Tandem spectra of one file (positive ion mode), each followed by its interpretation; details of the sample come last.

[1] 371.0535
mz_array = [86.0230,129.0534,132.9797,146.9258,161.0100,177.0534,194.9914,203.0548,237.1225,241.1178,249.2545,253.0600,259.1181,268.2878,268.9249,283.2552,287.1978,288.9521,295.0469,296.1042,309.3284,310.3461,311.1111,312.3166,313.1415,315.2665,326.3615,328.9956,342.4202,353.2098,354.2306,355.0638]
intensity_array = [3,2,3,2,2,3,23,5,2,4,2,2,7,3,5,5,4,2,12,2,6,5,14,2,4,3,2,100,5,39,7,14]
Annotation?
Reads as metal adduct ion. A better scan would help confirm this. RT 27.7 min.

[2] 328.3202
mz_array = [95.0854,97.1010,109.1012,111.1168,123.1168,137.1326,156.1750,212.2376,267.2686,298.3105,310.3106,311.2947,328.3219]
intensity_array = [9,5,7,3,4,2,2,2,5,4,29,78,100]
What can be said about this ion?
[M+H]+ of C20H41NO2; probably NAE 18:0, CCCCCCCCCCCCCCCCCC(=O)NCCO or a near isomer. RT 28.0 min.
Possible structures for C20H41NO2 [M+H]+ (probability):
  70% NAE 18:0, CCCCCCCCCCCCCCCCCC(=O)NCCO
  30% other
Annotated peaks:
  95.0854 C7H11+
  97.1010 C7H13+
  109.1012 C8H13+
  123.1168 C9H15+
  267.2686 C18H35O+ (loss of C2H7NO)
  298.3105 C19H40NO+ (loss of CH2O)
  310.3106 C20H40NO+ (loss of H2O)
  311.2947 C20H39O2+ (loss of NH3)
  328.3219 precursor

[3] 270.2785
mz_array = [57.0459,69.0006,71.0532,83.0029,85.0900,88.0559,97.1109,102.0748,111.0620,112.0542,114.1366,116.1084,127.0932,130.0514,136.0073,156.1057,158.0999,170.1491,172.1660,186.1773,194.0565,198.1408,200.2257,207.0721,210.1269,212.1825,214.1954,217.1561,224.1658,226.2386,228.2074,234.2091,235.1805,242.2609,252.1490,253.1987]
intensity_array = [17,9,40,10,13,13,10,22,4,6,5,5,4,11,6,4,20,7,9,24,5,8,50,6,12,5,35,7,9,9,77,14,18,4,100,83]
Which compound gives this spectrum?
Best ion formula, uncertain: C17H36NO+. RT 27.9 min.

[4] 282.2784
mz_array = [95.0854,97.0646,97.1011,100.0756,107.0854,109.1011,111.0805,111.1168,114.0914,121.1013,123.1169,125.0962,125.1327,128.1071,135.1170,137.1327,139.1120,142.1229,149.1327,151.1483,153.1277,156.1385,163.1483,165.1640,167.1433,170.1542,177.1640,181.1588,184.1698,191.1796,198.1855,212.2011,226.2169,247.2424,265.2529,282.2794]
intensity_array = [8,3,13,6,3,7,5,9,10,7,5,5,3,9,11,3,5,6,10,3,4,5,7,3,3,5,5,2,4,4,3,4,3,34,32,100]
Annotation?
Tentatively the lipid FA 18:1 amide (C18H35NO, [M+H]+). RT 27.9 min.
Annotated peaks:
  95.0854 C7H11+
  97.0646 C6H9O+
  97.1011 C7H13+
  100.0756 C5H10NO+
  107.0854 C8H11+
  109.1011 C8H13+
  111.0805 C7H11O+
  111.1168 C8H15+
  114.0914 C6H12NO+
  121.1013 C9H13+
  123.1169 C9H15+
  125.0962 C8H13O+
  125.1327 C9H17+
  128.1071 C7H14NO+
  135.1170 C10H15+
  137.1327 C10H17+
  139.1120 C9H15O+
  142.1229 C8H16NO+
  149.1327 C11H17+
  151.1483 C11H19+
  153.1277 C10H17O+
  156.1385 C9H18NO+
  165.1640 C12H21+
  167.1433 C11H19O+
  170.1542 C10H20NO+
  181.1588 C12H21O+
  184.1698 C11H22NO+ (loss of C7H14)
  198.1855 C12H24NO+ (loss of C6H12)
  212.2011 C13H26NO+ (loss of C5H10)
  226.2169 C14H28NO+ (loss of C4H8)
  247.2424 C18H31+ (loss of H2O + NH3)
  265.2529 C18H33O+ (loss of NH3)
  282.2794 precursor

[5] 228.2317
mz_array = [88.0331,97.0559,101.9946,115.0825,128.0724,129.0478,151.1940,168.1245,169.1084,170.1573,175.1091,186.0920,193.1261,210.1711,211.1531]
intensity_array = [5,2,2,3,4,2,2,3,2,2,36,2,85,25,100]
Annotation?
Composition C14H30NO+; not identified further. A better scan would help confirm this. Much of the strong signal is not assigned to this ion. RT 27.9 min.

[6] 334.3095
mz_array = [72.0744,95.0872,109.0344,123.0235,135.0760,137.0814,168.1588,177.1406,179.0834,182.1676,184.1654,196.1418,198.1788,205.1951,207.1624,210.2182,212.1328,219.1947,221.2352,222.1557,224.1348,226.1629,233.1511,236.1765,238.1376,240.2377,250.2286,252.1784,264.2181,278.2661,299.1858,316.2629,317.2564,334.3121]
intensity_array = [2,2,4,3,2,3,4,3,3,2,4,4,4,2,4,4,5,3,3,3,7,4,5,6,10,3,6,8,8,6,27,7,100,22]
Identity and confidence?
Best ion formula, uncertain: C22H40NO+. A better scan would help confirm this. Much of the strong signal is not assigned to this ion. RT 28.0 min.

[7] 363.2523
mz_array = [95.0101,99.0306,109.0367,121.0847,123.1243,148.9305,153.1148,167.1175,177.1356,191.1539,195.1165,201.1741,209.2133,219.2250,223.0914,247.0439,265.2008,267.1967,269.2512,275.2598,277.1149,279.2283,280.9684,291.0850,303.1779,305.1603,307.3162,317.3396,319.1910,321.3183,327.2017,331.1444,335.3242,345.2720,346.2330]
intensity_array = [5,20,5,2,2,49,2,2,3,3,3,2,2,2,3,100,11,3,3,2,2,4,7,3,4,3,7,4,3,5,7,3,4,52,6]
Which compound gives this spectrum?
Composition C22H35O4+; not identified further. A better scan would help confirm this. Much of the strong signal is not assigned to this ion. RT 27.7 min.

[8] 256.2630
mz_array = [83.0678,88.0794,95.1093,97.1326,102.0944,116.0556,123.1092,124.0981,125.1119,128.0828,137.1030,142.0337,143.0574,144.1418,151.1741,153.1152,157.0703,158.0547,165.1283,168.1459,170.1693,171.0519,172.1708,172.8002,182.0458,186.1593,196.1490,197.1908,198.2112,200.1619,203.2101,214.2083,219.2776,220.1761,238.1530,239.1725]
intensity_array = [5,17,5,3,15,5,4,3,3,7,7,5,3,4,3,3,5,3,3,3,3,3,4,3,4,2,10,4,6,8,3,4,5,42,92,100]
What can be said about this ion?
Best ion formula, uncertain: C16H34NO+. This spectrum alone may not be enough to confirm it. Much of the strong signal is not assigned to this ion. RT 28.0 min.

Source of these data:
Source: Homo sapiens
MS platform: LTQ Orbitrap Velos
Material: Calu-3 2B4 cells
Time: 12 hours
Method: lipidomics, positive mode
Treatment: mock infection
Data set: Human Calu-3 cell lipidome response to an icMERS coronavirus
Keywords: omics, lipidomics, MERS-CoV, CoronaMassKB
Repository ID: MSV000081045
